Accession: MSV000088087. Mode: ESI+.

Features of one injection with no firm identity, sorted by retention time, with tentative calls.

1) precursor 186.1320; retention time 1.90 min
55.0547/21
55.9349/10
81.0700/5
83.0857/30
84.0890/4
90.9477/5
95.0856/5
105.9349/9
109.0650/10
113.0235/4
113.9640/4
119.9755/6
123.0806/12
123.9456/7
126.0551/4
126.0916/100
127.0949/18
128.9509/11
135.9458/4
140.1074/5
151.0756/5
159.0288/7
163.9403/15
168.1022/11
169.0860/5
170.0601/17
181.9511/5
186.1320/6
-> Best ion formula, uncertain: C9H17N2O2+. The selected precursor is its M+1 isotope peak.

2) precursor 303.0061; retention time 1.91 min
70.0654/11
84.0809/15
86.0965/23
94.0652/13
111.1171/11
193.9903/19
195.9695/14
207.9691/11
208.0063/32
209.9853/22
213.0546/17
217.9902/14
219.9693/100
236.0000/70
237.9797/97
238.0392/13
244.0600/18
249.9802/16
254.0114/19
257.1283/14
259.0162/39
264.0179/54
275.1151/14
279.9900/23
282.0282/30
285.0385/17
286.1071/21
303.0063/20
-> Mass differences fit CO2 to 259.0162. Low-mass fragments fit 94.0652 C6H8N+, 86.0965 C5H12N+, 84.0809 C5H10N+, 70.0654 C4H8N+. Commonly read as 86.0965 (leucine or isoleucine immonium), 84.0809 (lysine or pipecolate immonium), though other structures fit.

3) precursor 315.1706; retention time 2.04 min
62.0604/5 (C2H8NO+)
70.0654/2
72.0810/6 (C4H10N+)
81.0700/5 (C6H9+)
84.0809/4 (C5H10N+)
86.0965/6 (C5H12N+)
102.0914/100 (C5H12NO+)
103.0948/3
115.0391/4
116.0707/2
123.1170/19 (C9H15+)
128.1072/4
149.0599/7 (C9H9O2+)
158.0964/3
220.1332/10 (C13H18NO2+ (C5H5NO lost))
221.1369/2
299.1025/2
315.1700/9 (precursor)
-> Likely formula C18H22N2O3 ([M+H]+, ion C18H23N2O3+).

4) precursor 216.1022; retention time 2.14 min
58.0656/6 (C3H8N+)
70.0655/11 (C4H8N+)
72.0811/24
84.9597/5
86.0965/6
95.0857/4 (C7H11+)
97.0647/5 (C6H9O+)
105.0702/4 (C8H9+)
111.0808/7 (C7H11O+)
118.0653/6 (C8H8N+ (C5H6O2 lost))
123.0806/8 (C8H11O+ (C5H3NO lost))
125.0960/4
135.0807/4 (C9H11O+ (C4H3NO lost))
144.0811/28 (C10H10N+ (C3H4O2 lost))
145.0763/36
153.0911/5
156.1017/5
158.0965/6 (C11H12N+ (C2H2O2 lost))
169.0761/11
169.0890/18 (C12H11N+•)
176.9725/5
181.0864/8
192.9781/8
198.0919/100 (C13H12NO+ (H2O lost))
198.1131/5
198.1488/5
199.0953/20
216.1020/43 (precursor)
-> Best ion formula, uncertain: C13H14NO2+.

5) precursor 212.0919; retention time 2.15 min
70.0654/22 (C4H8N+)
72.0811/17 (C4H10N+)
81.0336/18 (C5H5O+)
86.0965/36
88.0757/69 (C4H10NO+)
97.0649/12 (C6H9O+)
101.0598/12 (C5H9O2+)
111.0805/17 (C7H11O+)
112.0395/18 (C5H6NO2+)
123.0442/12 (C7H7O2+ (C3H7NO2 lost))
125.0713/12
135.1171/12
146.0926/16
149.0963/14
150.0915/20 (C9H12NO+ (CH2O3 lost))
154.0654/13
165.1025/26
166.0863/57 (C9H12NO2+ (CH2O2 lost))
167.0703/52 (C9H11O3+ (CH3NO lost))
168.0809/58
168.1019/24 (C9H14NO2+ (CO2 lost))
177.0912/12
185.0710/17
194.0815/100 (C10H12NO3+ (H2O lost))
195.0659/15 (C10H11O4+ (NH3 lost))
195.0852/19
195.1020/19
212.0925/36 (precursor)
-> Likely formula C10H13NO4 ([M+H]+, ion C10H14NO4+).

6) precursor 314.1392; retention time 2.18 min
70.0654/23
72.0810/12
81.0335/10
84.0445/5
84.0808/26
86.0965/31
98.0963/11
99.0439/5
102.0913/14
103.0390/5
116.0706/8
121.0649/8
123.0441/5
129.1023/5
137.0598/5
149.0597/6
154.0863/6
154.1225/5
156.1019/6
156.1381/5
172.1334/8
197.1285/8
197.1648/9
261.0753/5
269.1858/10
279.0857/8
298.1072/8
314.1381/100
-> Candidate ion formulas, none certain: C18H20NO4+ 0.62. Top candidate: [M+H]+ of C18H19NO4. Assuming C18H20NO4+: fragments: 298.1072 C17H16NO4+, 156.1019 C8H14NO2+, 154.0863 C8H12NO2+, 149.0597 C9H9O2+, 137.0598 C8H9O2+, 123.0441 C7H7O2+, 121.0649 C8H9O+, 116.0706 C5H10NO2+, 103.0390 C4H7O3+, 102.0913 C5H12NO+, 99.0439 C5H7O2+, 98.0963 C6H12N+, 86.0965 C5H12N+, 84.0808 C5H10N+, 84.0445 C4H6NO+, 81.0335 C5H5O+, 72.0810 C4H10N+, 70.0654 C4H8N+.

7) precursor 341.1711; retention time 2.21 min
70.0654/45 (C4H8N+)
72.0810/15 (C4H10N+)
81.0337/21 (C5H5O+)
84.0445/13 (C4H6NO+)
84.0809/29 (C5H10N+)
86.0965/20 (C5H12N+)
111.0442/16 (C6H7O2+)
126.0551/14 (C6H8NO2+)
126.0917/17 (C7H12NO+)
136.0761/14 (C8H10NO+)
137.0237/100 (C7H5O3+)
147.0442/22 (C9H7O2+)
163.0392/43 (C9H7O3+)
164.0708/14 (C9H10NO2+)
180.0657/63 (C9H10NO3+)
183.1134/14 (C9H15N2O2+)
187.0393/15 (C11H7O3+)
198.0766/38 (C9H12NO4+)
200.1078/40 (C13H14NO+)
242.1173/48 (C15H16NO2+ (CH9NO4 lost))
245.1286/31 (C14H17N2O2+ (C2H8O4 lost))
255.0651/25
265.0499/21
283.0599/98
287.1392/63 (C16H19N2O3+ (3 H2O lost))
299.0552/16
305.1496/28 (C16H21N2O4+ (2 H2O lost))
325.0706/55
-> Likely formula C16H24N2O6 ([M+H]+, ion C16H25N2O6+). This scan alone may not settle the call.

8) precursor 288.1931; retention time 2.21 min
55.0548/7 (C4H7+)
70.0654/32 (C4H8N+)
72.0811/100 (C4H10N+)
81.0337/20 (C5H5O+)
84.0445/13 (C4H6NO+)
84.0809/17 (C5H10N+)
86.0965/47 (C5H12N+)
90.9766/9
91.0542/8 (C7H7+)
111.0439/8 (C6H7O2+)
121.0651/8 (C8H9O+)
129.1025/91 (C6H13N2O+)
130.1059/9
130.1231/8 (C7H16NO+)
132.1023/27 (C6H14NO2+)
143.1183/16 (C7H15N2O+)
157.0972/18 (C7H13N2O2+)
163.0757/7 (C10H11O2+)
163.1234/11 (C10H15N2+)
189.1238/15 (C8H17N2O3+ (C5H9NO lost))
192.1023/18 (C11H14NO2+ (C2H12N2O2 lost))
208.8836/9
244.0971/11
261.1599/44
270.0770/9
270.1122/11
272.0919/9
272.1285/11
-> Likely formula C13H25N3O4 ([M+H]+, ion C13H26N3O4+). This scan alone may not settle the call.

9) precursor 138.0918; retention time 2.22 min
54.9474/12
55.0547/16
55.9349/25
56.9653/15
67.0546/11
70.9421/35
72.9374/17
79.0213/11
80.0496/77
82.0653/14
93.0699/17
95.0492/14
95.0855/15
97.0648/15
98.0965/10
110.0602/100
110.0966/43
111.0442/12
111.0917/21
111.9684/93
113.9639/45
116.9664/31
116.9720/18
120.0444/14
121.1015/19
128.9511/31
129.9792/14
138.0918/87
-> Best ion formula, uncertain: C8H12NO+. This scan alone may not settle the call.

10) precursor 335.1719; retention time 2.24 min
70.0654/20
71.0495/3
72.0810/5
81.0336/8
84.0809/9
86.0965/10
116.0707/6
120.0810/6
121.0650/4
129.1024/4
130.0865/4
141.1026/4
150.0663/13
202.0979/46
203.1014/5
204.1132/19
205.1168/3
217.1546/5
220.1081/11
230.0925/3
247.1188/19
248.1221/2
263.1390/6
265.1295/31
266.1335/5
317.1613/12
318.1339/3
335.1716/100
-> Mass differences fit H2O to 317.1613. Candidate ion formulas, none certain: C16H23N4O4+ 0.78. Top candidate: [M+H]+ of C16H22N4O4. Assuming C16H23N4O4+: fragment formulas: 317.1613 C16H21N4O3+, 265.1295 C12H17N4O3+, 263.1390 C14H19N2O3+, 247.1188 C12H15N4O2+, 230.0925 C12H12N3O2+, 220.1081 C11H14N3O2+, 204.1132 C11H14N3O+, 202.0979 C11H12N3O+, 150.0663 C7H8N3O+, 141.1026 C7H13N2O+, 130.0865 C6H12NO2+, 129.1024 C6H13N2O+, 121.0650 C8H9O+, 120.0810 C8H10N+, 116.0707 C5H10NO2+, 86.0965 C5H12N+, 84.0809 C5H10N+, 81.0336 C5H5O+, 72.0810 C4H10N+, 71.0495 C4H7O+, 70.0654 C4H8N+.

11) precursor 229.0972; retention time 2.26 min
70.0655/2
74.0239/1
86.0965/2
105.0700/3 (C8H9+)
130.0654/5 (C9H8N+ (C4H5NO2 lost))
144.0809/3
146.0602/6 (C9H8NO+ (C4H5NO lost))
154.0653/2
158.0964/32 (C11H12N+ (C2HNO2 lost))
168.0808/6 (C12H10N+ (CH3NO2 lost))
183.0920/71 (C12H11N2+ (CH2O2 lost))
184.0954/9
188.0709/13 (C11H10NO2+ (C2H3N lost))
214.0864/10
229.0971/100 (precursor)
-> [M+H]+ of C13H12N2O2; best candidate, uncertain: CC1=NC(C(=O)O)Cc2c1[nH]c1ccccc21.
Ranked candidates for C13H12N2O2 [M+H]+: CC1=NC(C(=O)O)Cc2c1[nH]c1ccccc21 56%; something else 44%

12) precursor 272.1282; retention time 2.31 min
70.0654/5 (C4H8N+)
71.0494/3 (C4H7O+)
72.0810/7 (C4H10N+)
81.0336/5 (C5H5O+)
81.0700/4 (C6H9+)
84.0809/4 (C5H10N+)
86.0965/9 (C5H12N+)
103.0543/3 (C8H7+)
112.1120/6
116.0707/4 (C5H10NO2+)
120.0809/4 (C8H10N+)
126.0551/5 (C6H8NO2+)
129.1025/4
136.0760/6 (C8H10NO+)
137.0598/4 (C8H9O2+)
142.0323/4
182.0813/14 (C9H12NO3+ (C7H6 lost))
209.0811/3
210.0587/13
219.0651/5
228.0676/4
228.1017/4 (C14H14NO2+ (C2H4O lost))
228.1233/3
237.0752/4
248.9003/3
254.1014/3
256.0970/11 (C15H14NO3+ (CH4 lost))
272.1279/100 (precursor)
-> Likely formula C16H17NO3 ([M+H]+, ion C16H18NO3+).

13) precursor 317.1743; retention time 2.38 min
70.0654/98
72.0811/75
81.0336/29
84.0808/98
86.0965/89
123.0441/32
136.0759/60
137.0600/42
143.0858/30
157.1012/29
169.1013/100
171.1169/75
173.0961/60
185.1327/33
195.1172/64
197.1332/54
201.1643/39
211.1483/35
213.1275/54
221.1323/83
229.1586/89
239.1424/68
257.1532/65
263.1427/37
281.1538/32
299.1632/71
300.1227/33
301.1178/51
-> Mass differences fit H2O to 299.1632, 3 H2O to 263.1427, C2H4O2 to 257.1532, C6H10O4 to 171.1169. Low-mass fragments fit 171.1169 C13H15+, 169.1013 C13H13+, 157.1012 C12H13+, 143.0858 C11H11+, 136.0759 C8H10NO+, 123.0441 C7H7O2+, 86.0965 C5H12N+, 84.0808 C5H10N+, 81.0336 C5H5O+, 72.0811 C4H10N+, 70.0654 C4H8N+. Commonly read as 136.0759 (tyrosine immonium), 86.0965 (leucine or isoleucine immonium), 84.0808 (lysine or pipecolate immonium), though other structures fit.

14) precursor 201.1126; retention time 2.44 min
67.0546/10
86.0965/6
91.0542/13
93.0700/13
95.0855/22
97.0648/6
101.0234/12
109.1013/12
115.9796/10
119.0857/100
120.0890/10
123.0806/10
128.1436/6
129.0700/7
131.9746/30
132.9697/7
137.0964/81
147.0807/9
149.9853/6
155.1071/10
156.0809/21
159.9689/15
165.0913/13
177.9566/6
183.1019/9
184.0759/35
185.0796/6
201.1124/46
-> Mass differences fit 2 H2O to 165.0913, CH2O2 + H2O to 137.0964. Low-mass fragments fit 156.0809 C11H10N+, 155.1071 C9H15O2+, 137.0964 C9H13O+, 123.0806 C8H11O+, 109.1013 C8H13+, 101.0234 C4H5O3+, 97.0648 C6H9O+, 95.0855 C7H11+, 93.0700 C7H9+, 67.0546 C5H7+.

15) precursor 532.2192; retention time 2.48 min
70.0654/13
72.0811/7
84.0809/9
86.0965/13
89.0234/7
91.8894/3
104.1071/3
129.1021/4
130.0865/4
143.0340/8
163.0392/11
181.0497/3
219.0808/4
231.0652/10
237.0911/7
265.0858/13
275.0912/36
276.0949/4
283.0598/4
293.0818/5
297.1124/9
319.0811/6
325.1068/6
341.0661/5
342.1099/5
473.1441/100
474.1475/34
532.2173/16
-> Low-mass fragments fit 89.0234 C3H5O3+, 86.0965 C5H12N+, 84.0809 C5H10N+, 72.0811 C4H10N+, 70.0654 C4H8N+.

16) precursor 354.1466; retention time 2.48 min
70.0655/8 (C4H8N+)
84.0809/15 (C5H10N+)
86.0964/8 (C5H12N+)
98.0964/100 (C6H12N+)
116.0707/6 (C5H10NO2+)
120.0811/6 (C8H10N+)
128.0319/6
130.0654/19 (C9H8N+)
130.0865/8 (C6H12NO2+)
150.0549/34 (C8H8NO2+)
152.0706/29 (C8H10NO2+)
159.0916/7 (C10H11N2+)
163.0864/12 (C9H11N2O+)
181.1700/21
193.1702/12
211.1806/27
225.0869/20 (C10H13N2O4+)
237.1595/9
239.1754/13
241.1156/9
249.1021/7 (C16H13N2O+)
267.1124/8 (C16H15N2O2+ (C3H5NO2 lost))
275.1174/11 (C18H15N2O+ (CH5NO3 lost))
281.1283/23 (C17H17N2O2+ (C2H3NO2 lost))
292.1444/10 (C18H18N3O+ (CH2O3 lost))
293.1284/14 (C18H17N2O2+ (CH3NO2 lost))
310.1554/12 (C18H20N3O2+ (CO2 lost))
336.2027/14
-> Best ion formula, uncertain: C19H20N3O4+.
Ranked candidates for C19H19N3O4 [M+H]+: Cc1ncc(CO)c(C2NC(C(=O)O)Cc3c2[nH]c2ccccc32)c1O 44%; something else 56%

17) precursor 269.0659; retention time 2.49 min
70.0655/8
71.0495/8 (C4H7O+)
81.0336/24 (C5H5O+)
86.0964/9
101.0598/8 (C5H9O2+)
120.0810/10
121.0649/8 (C8H9O+)
126.0553/7
144.0811/100
154.0866/8
163.0390/15 (C9H7O3+)
177.0547/35 (C10H9O3+ (C2H4O4 lost))
180.1021/12
181.0495/11 (C9H9O4+ (C3H4O3 lost))
195.0658/8 (C10H11O4+ (C2H2O3 lost))
205.0497/13 (C11H9O4+ (CH2O2 + H2O lost))
205.0860/7
209.0449/9 (C10H9O5+ (C2H4O2 lost))
223.0602/36 (C11H11O5+ (CH2O2 lost))
223.0964/8
224.1284/7
233.0443/26 (C12H9O5+ (2 H2O lost))
233.1175/10
251.0554/19 (C12H11O6+ (H2O lost))
251.0914/9
251.1274/8
252.1229/18
269.0652/32 (precursor)
-> Best ion formula, uncertain: C12H13O7+.

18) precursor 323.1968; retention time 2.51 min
70.0654/3
72.0810/3
81.0336/2
84.0445/2
84.0808/14 (C5H10N+)
86.0963/3
96.0445/4
114.0552/4 (C5H8NO2+)
116.0707/2
120.0809/3
124.0759/15 (C7H10NO+)
126.0915/5 (C7H12NO+)
130.0865/15 (C6H12NO2+)
142.0500/7 (C6H8NO3+)
163.0865/10 (C9H11N2O+)
166.0865/2
181.0973/100 (C9H13N2O2+)
182.1008/6
211.1057/2
228.1595/2
289.1546/3
306.1336/2
323.1964/37 (precursor)
-> Likely formula C17H26N2O4 ([M+H]+, ion C17H27N2O4+). This scan alone may not settle the call.

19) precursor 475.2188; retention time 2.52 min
60.0561/12
70.0654/16 (C4H8N+)
72.0810/59 (C4H10N+)
73.0844/4
84.0809/7 (C5H10N+)
86.0965/9 (C5H12N+)
97.0761/11 (C5H9N2+)
98.0600/3 (C5H8NO+)
114.1027/68 (C5H12N3+)
115.0867/7 (C5H11N2O+)
115.1062/3
116.0708/3 (C5H10NO2+)
120.0811/4 (C8H10N+)
123.0444/9 (C7H7O2+)
131.1294/39 (C5H15N4+)
149.0600/5 (C9H9O2+)
159.0915/3 (C10H11N2+)
205.0497/5 (C11H9O4+)
215.1391/4 (C10H19N2O3+)
257.0809/6 (C15H13O4+)
299.0912/21 (C17H15O5+)
300.0949/3
317.1021/4 (C17H17O6+)
327.0861/10 (C18H15O6+)
328.0891/3
416.1704/3 (C22H26NO7+ (CH5N3 lost))
458.1919/3 (C23H28N3O7+ (NH3 lost))
475.2187/100 (precursor)
-> Likely formula C23H30N4O7 ([M+H]+, ion C23H31N4O7+).
